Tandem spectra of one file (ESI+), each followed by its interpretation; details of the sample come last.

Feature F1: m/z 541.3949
#1 57.0342|11.0 (C3H5O+)
#2 59.0499|100.0 (C3H7O+)
#3 63.9861|2.2
#4 99.0445|2.9
#5 101.0599|18.6 (C5H9O2+)
#6 117.0913|25.5 (C6H13O2+)
#7 133.8347|2.7
#8 247.2104|2.4
#9 274.9533|2.3
What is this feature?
[M+H]+ of C27H56O10, probably PPG (9), CC(O)COC(C)COC(C)COC(C)COC(C)COC(C)COC(C)COC(C)COC(C)CO. Likely class: Organooxygen compounds. Confidence 0.71. Retention 739 s.
Ranked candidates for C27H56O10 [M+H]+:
PPG (9), CC(O)COC(C)COC(C)COC(C)COC(C)COC(C)COC(C)COC(C)COC(C)CO 71%
something else 29%

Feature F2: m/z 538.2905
#1 81.0704|2.5
#2 86.0970|27.1 (C5H12N+)
#3 119.0857|3.6
#4 129.0549|2.5
#5 133.1015|2.7
#6 146.9818|100.0 (C2H5NaO4P+)
#7 175.1480|4.9 (C13H19+)
#8 333.2421|18.3 (C19H34NaO3+)
#9 355.2242|23.6
#10 479.2170|24.0 (C23H37NaO7P+ (loss of C3H9N))
Annotation?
Likely formula C26H46NO7P ([M+Na]+, ion C26H46NNaO7P+). Likely class: Glycerophospholipids. Confidence 0.95. Retention 795 s.

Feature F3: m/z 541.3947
#1 57.0342|8.7 (C3H5O+)
#2 59.0499|100.0 (C3H7O+)
#3 99.0441|2.0
#4 101.0597|15.0 (C5H9O2+)
#5 115.0756|3.4
#6 117.0912|22.6 (C6H13O2+)
#7 133.0864|1.7
#8 351.0897|1.8
#9 447.7702|1.7
#10 491.1100|1.9
Best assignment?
[M+H]+ of C27H56O10, probably PPG (9), CC(O)COC(C)COC(C)COC(C)COC(C)COC(C)COC(C)COC(C)COC(C)CO. Likely class: Organooxygen compounds. Confidence 0.71. Retention 762 s.
Ranked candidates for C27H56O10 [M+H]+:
PPG (9), CC(O)COC(C)COC(C)COC(C)COC(C)COC(C)COC(C)COC(C)COC(C)CO 71%
something else 29%

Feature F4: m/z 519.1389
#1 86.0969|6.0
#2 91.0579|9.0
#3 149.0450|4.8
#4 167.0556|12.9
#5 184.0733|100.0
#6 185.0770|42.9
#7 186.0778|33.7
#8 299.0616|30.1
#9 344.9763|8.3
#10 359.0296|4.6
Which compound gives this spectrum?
Likely metal adduct ion. Confidence 0.97. Retention 798 s.

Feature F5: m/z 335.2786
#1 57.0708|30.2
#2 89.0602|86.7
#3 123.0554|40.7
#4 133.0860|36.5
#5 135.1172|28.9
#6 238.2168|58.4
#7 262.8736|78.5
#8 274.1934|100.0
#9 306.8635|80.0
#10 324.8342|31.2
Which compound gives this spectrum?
Best ion formula, uncertain: C18H39O5+. Much of the strong signal is not assigned to this ion. Retention 770 s.

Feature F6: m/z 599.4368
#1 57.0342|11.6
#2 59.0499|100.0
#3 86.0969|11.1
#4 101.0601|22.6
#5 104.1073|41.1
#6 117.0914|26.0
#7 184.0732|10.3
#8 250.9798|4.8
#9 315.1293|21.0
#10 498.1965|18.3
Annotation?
Small ions: 117.0914 C6H13O2+, 104.1073 C5H14NO+, 101.0601 C5H9O2+, 86.0969 C5H12N+, 57.0342 C3H5O+. Commonly read as 104.1073 (choline), though other structures fit. Formula: undetermined. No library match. Retention 770 s.

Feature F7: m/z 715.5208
#1 57.0342|11.6 (C3H5O+)
#2 59.0500|100.0 (C3H7O+)
#3 61.9396|2.5
#4 101.0602|8.6 (C5H9O2+)
#5 104.1073|2.5
#6 115.0759|4.0 (C6H11O2+)
#7 117.0916|19.2 (C6H13O2+)
#8 542.7784|2.3
#9 547.6333|2.4
#10 632.5605|2.3
What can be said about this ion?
[M+H]+ of C36H74O13, probably PPG (12), CC(O)COC(C)COC(C)COC(C)COC(C)COC(C)COC(C)COC(C)COC(C)COC(C)COC(C)COC(C)CO. Likely class: Organooxygen compounds. Confidence 0.89. Retention 775 s.
Ranked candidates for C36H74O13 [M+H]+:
PPG (12), CC(O)COC(C)COC(C)COC(C)COC(C)COC(C)COC(C)COC(C)COC(C)COC(C)COC(C)COC(C)CO 89%
something else 11%

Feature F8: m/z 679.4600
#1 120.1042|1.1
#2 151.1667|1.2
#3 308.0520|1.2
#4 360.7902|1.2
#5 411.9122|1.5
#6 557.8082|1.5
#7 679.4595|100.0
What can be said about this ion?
Composition C33H68NaO12+; not identified further. This ion alone may not settle the call. Retention 746 s.

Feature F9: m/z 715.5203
#1 57.0343|3.9
#2 59.0499|100.0 (C3H7O+)
#3 101.0600|4.0 (C5H9O2+)
#4 115.0756|2.5
#5 117.0913|20.2 (C6H13O2+)
#6 195.1533|2.2
#7 382.7968|2.2
#8 461.7427|2.2
#9 525.2281|2.2
#10 618.4495|2.5
Identity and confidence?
[M+H]+ of C36H74O13, probably PPG (12), CC(O)COC(C)COC(C)COC(C)COC(C)COC(C)COC(C)COC(C)COC(C)COC(C)COC(C)COC(C)CO. Likely class: Organooxygen compounds. Confidence 0.88. Retention 746 s.
Ranked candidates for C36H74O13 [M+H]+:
PPG (12), CC(O)COC(C)COC(C)COC(C)COC(C)COC(C)COC(C)COC(C)COC(C)COC(C)COC(C)COC(C)CO 88%
something else 12%

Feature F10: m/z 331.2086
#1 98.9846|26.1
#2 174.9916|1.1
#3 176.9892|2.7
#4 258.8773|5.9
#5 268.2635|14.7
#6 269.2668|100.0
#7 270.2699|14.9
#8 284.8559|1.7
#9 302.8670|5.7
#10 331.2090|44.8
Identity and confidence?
Composition C15H32NaO6+; not identified further. This ion alone may not settle the call. Much of the strong signal is not assigned to this ion. Retention 796 s.

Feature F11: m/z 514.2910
#1 59.0501|5.0 (C3H7O+)
#2 86.0970|23.2 (C5H12N+)
#3 95.0862|3.2
#4 104.1077|2.8
#5 146.9818|100.0 (C2H5NaO4P+)
#6 309.2424|44.2
#7 310.2464|4.1
#8 331.2252|3.9
#9 455.2178|20.7 (C21H37NaO7P+ (loss of C3H9N))
#10 456.2209|2.8
Best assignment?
Probably LPC 16:2, C24H46NO7P, as [M+Na]+. Confidence 0.78. Retention 772 s.

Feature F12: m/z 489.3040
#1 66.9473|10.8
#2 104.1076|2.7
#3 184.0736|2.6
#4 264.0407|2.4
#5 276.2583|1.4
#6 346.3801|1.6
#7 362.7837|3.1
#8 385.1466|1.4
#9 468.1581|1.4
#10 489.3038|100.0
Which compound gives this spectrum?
Composition C23H46NaO9+; not identified further. This ion alone may not settle the call. Retention 797 s.

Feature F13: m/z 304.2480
#1 69.0706|24.6 (C5H9+)
#2 111.1171|100.0 (C8H15+ (loss of C8H19NO4))
#3 112.1203|4.0
#4 199.1693|6.2 (C12H23O2+ (loss of C4H11NO2))
#5 233.8802|4.7
#6 241.2356|5.4
#7 242.2386|20.7
#8 259.8590|16.3
#9 277.8705|3.6
#10 290.8405|6.8
Which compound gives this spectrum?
Tentatively 2,2,4-Trimethyl-1,3-pentadienol diisobutyrate, CC(C)C(=O)OCC(C)(C)C(OC(=O)C(C)C)C(C)C (C16H30O4, [M+NH4]+). Confidence 0.69. Retention 765 s.
Ranked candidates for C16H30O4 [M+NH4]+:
2,2,4-Trimethyl-1,3-pentadienol diisobutyrate, CC(C)C(=O)OCC(C)(C)C(OC(=O)C(C)C)C(C)C 69%
(3-butanoyloxy-2,2,4-trimethylpentyl) butanoate, CCCC(=O)OCC(C)(C)C(OC(=O)CCC)C(C)C 5%
something else 26%

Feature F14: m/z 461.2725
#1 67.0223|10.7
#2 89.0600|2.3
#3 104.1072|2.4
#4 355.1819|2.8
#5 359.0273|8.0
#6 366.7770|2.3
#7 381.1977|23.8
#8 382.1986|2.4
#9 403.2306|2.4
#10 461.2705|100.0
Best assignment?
Small ions: 104.1072 C5H14NO+, 89.0600 C4H9O2+. Formula: undetermined. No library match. Retention 799 s.

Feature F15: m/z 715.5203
#1 57.0343|5.2 (C3H5O+)
#2 59.0499|100.0 (C3H7O+)
#3 101.0601|16.6 (C5H9O2+)
#4 104.1074|4.7
#5 115.0758|5.6 (C6H11O2+)
#6 117.0913|18.4 (C6H13O2+)
#7 175.1332|2.7
#8 182.0679|2.3
#9 441.4103|2.4
#10 699.0883|2.5
Annotation?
[M+H]+ of C36H74O13, probably PPG (12), CC(O)COC(C)COC(C)COC(C)COC(C)COC(C)COC(C)COC(C)COC(C)COC(C)COC(C)COC(C)CO. Likely class: Organooxygen compounds. Confidence 0.89. Retention 806 s.
Ranked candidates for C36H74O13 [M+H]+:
PPG (12), CC(O)COC(C)COC(C)COC(C)COC(C)COC(C)COC(C)COC(C)COC(C)COC(C)COC(C)COC(C)CO 89%
something else 11%

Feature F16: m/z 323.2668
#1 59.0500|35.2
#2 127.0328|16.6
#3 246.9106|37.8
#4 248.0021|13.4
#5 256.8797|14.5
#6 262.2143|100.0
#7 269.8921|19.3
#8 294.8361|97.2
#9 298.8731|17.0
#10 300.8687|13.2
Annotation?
Formula: undetermined. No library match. Retention 768 s.

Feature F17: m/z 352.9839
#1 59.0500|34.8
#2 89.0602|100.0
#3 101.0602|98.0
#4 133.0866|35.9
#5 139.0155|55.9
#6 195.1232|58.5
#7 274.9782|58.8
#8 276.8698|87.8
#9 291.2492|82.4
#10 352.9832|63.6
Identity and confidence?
Small ions: 133.0866 C6H13O3+, 101.0602 C5H9O2+, 89.0602 C4H9O2+. Commonly read as 133.0866 (polyethylene glycol unit), 89.0602 (polyethylene glycol unit), though other structures fit. Formula: undetermined. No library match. Retention 777 s.

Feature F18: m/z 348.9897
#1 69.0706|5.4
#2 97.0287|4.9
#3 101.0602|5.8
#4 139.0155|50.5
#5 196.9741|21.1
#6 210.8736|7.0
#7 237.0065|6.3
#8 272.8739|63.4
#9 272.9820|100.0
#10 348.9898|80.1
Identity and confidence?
Composition C9H18Cl3NaO4P+; not identified further. Retention 748 s.

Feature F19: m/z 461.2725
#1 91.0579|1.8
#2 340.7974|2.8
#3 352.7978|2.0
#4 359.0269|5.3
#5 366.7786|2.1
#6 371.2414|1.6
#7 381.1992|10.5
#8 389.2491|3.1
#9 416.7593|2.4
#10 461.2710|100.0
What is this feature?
Best ion formula, uncertain: C21H42NaO9+. The call may need more than this one scan. Retention 752 s.

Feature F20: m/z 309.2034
#1 57.0343|3.6 (C3H5O+)
#2 59.0500|44.9 (C3H7O+)
#3 107.0496|4.9 (C7H7O+)
#4 111.0419|4.7 (C4H8NaO2+ (loss of C12H22O2))
#5 111.1171|3.5 (C8H15+ (loss of C8H15NaO4))
#6 117.0912|7.8 (C6H13O2+ (loss of C10H17NaO2))
#7 149.0599|5.4
#8 181.0860|11.3
#9 221.1516|7.1 (C12H22NaO2+ (loss of C4H8O2))
#10 309.2034|100.0 (precursor)
What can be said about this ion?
Tentatively 2,2,4-Trimethyl-1,3-pentadienol diisobutyrate, CC(C)C(=O)OCC(C)(C)C(OC(=O)C(C)C)C(C)C (C16H30O4, [M+Na]+). Confidence 0.52. Retention 807 s.
Ranked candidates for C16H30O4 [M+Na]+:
2,2,4-Trimethyl-1,3-pentadienol diisobutyrate, CC(C)C(=O)OCC(C)(C)C(OC(=O)C(C)C)C(C)C 52%
something else 48%

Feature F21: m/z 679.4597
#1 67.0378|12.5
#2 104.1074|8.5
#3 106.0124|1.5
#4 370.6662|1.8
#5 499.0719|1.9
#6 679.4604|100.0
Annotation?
Composition C33H68NaO12+; not identified further. This ion alone may not settle the call. Retention 791 s.

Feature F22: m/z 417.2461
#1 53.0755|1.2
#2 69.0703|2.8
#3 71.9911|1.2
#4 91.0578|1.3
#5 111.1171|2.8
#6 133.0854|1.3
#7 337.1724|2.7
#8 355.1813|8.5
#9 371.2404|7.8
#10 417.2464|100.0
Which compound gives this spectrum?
Small ions: 111.1171 C8H15+, 69.0703 C5H9+. Formula: undetermined. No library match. Retention 743 s.

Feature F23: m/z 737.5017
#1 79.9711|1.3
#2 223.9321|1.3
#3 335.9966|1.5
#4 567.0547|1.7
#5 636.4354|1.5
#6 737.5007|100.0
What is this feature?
Composition C36H74NaO13+; not identified further. This ion alone may not settle the call. Retention 745 s.

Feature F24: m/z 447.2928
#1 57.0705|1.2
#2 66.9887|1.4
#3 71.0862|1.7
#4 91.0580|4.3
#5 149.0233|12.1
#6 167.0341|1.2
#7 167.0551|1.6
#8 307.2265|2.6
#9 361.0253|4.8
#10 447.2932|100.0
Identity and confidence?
Composition C21H44NaO8+; not identified further. This ion alone may not settle the call. Retention 767 s.

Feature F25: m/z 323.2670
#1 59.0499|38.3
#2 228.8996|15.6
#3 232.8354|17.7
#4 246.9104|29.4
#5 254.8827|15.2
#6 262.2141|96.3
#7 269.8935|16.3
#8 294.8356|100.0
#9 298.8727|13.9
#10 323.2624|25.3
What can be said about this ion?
Best ion formula, uncertain: C17H36N2NaO2+. Much of the strong signal is not assigned to this ion. Retention 793 s.

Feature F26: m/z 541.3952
#1 57.0343|11.7 (C3H5O+)
#2 59.0499|100.0 (C3H7O+)
#3 89.0603|2.3
#4 99.0446|3.4
#5 101.0601|14.9 (C5H9O2+)
#6 104.1078|2.3
#7 115.0763|2.7
#8 117.0914|25.2 (C6H13O2+)
#9 358.9160|2.3
#10 524.9548|2.4
What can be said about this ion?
[M+H]+ of C27H56O10, probably PPG (9), CC(O)COC(C)COC(C)COC(C)COC(C)COC(C)COC(C)COC(C)COC(C)CO. Confidence 0.71. Retention 803 s.
Ranked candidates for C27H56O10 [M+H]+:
PPG (9), CC(O)COC(C)COC(C)COC(C)COC(C)COC(C)COC(C)COC(C)COC(C)CO 71%
something else 29%

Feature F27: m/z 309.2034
#1 59.0499|31.1 (C3H7O+)
#2 107.0497|3.8 (C7H7O+)
#3 111.0419|4.0 (C4H8NaO2+ (loss of C12H22O2))
#4 111.1170|2.5 (C8H15+ (loss of C8H15NaO4))
#5 117.0911|4.6 (C6H13O2+ (loss of C10H17NaO2))
#6 149.0598|3.1
#7 181.0856|7.1
#8 221.1510|6.4 (C12H22NaO2+ (loss of C4H8O2))
#9 277.2129|2.5
#10 309.2034|100.0 (precursor)
Best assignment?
Tentatively 2,2,4-Trimethyl-1,3-pentadienol diisobutyrate, CC(C)C(=O)OCC(C)(C)C(OC(=O)C(C)C)C(C)C (C16H30O4, [M+Na]+). Confidence 0.51. Retention 763 s.
Ranked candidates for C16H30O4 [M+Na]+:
2,2,4-Trimethyl-1,3-pentadienol diisobutyrate, CC(C)C(=O)OCC(C)(C)C(OC(=O)C(C)C)C(C)C 51%
something else 49%

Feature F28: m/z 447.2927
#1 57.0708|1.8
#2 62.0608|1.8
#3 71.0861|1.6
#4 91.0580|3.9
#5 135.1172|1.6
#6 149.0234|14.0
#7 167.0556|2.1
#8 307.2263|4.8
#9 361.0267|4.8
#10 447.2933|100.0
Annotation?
Composition C21H44NaO8+; not identified further. This ion alone may not settle the call. Retention 739 s.

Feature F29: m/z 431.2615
#1 59.0499|0.8 (C3H7O+)
#2 75.0004|0.8
#3 91.0576|1.0
#4 98.9846|15.8
#5 208.9538|2.1
#6 257.0548|0.7
#7 315.0981|0.7
#8 361.0296|1.8
#9 371.2432|0.7 (C20H35O6+ (loss of H5NaO2))
#10 431.2624|100.0 (precursor)
What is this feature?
Best ion formula, uncertain: C20H40NaO8+. This ion alone may not settle the call. Confidence 0.90. Retention 801 s.

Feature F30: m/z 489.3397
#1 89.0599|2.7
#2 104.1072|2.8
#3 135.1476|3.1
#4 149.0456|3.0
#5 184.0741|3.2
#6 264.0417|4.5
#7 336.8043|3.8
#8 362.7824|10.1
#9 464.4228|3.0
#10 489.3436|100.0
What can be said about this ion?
Small ions: 104.1072 C5H14NO+, 89.0599 C4H9O2+. Commonly read as 104.1072 (choline), 89.0599 (polyethylene glycol unit), though other structures fit. Formula: undetermined. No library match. Retention 808 s.

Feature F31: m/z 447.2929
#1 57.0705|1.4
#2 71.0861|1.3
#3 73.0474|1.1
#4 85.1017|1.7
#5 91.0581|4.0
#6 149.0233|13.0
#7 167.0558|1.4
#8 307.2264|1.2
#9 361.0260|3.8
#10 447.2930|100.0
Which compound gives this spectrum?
Best ion formula, uncertain: C21H44NaO8+. This ion alone may not settle the call. Retention 806 s.

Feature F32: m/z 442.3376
#1 57.0342|8.3 (C3H5O+)
#2 59.0499|100.0 (C3H7O+)
#3 89.0601|6.6 (C4H9O2+ (*COC(C)CO))
#4 98.9846|2.8
#5 115.0757|5.5 (C6H11O2+)
#6 117.0915|42.9 (C6H13O2+)
#7 139.0154|5.9
#8 175.1330|7.0 (C9H19O3+)
#9 258.9107|2.4
#10 298.1402|2.4
Best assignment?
[M+NH4]+ of C21H44O8, probably PPG (7), CC(O)COC(C)COC(C)COC(C)COC(C)COC(C)COC(C)CO. Likely class: Organooxygen compounds. Confidence 0.83. Retention 766 s.
Ranked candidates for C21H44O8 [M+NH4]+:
PPG (7), CC(O)COC(C)COC(C)COC(C)COC(C)COC(C)COC(C)CO 83%
CC(O)COCC(C)OCC(C)OCC(C)OCC(C)OCC(C)OCC(C)O 3%
something else 14%

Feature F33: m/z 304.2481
#1 69.0705|25.4 (C5H9+)
#2 111.1172|100.0 (C8H15+ (loss of C8H19NO4))
#3 112.1202|4.3
#4 199.1689|7.0
#5 233.8797|4.2
#6 241.2354|6.6
#7 242.2386|21.5
#8 259.8588|15.9
#9 277.8698|4.9
#10 290.8403|7.2
Annotation?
Tentatively 2,2,4-Trimethyl-1,3-pentadienol diisobutyrate, CC(C)C(=O)OCC(C)(C)C(OC(=O)C(C)C)C(C)C (C16H30O4, [M+NH4]+). Confidence 0.69. Retention 737 s.
Ranked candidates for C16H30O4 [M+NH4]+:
2,2,4-Trimethyl-1,3-pentadienol diisobutyrate, CC(C)C(=O)OCC(C)(C)C(OC(=O)C(C)C)C(C)C 69%
(3-butanoyloxy-2,2,4-trimethylpentyl) butanoate, CCCC(=O)OCC(C)(C)C(OC(=O)CCC)C(C)C 5%
something else 26%

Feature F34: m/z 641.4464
#1 59.0500|16.2 (C3H7O+)
#2 101.0601|100.0 (C5H9O2+)
#3 109.0661|2.2
#4 196.1147|2.1
#5 225.2441|2.5
#6 401.9898|2.6
Identity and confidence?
Best ion formula, uncertain: C32H65O12+. Confidence 0.51. Retention 741 s.
Ranked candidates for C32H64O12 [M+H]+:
CCCCCCCCCOCCOCCOCCOCCOCCOCCOCCOCCOCCOCCOCC1CO1 27%
something else 73%

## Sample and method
Source: Bathymodiolus childressi
Instrument: Q Exactive
Preparation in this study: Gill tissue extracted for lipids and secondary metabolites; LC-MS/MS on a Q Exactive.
Material: gill tissue
Data set: Bathymodiolus comp
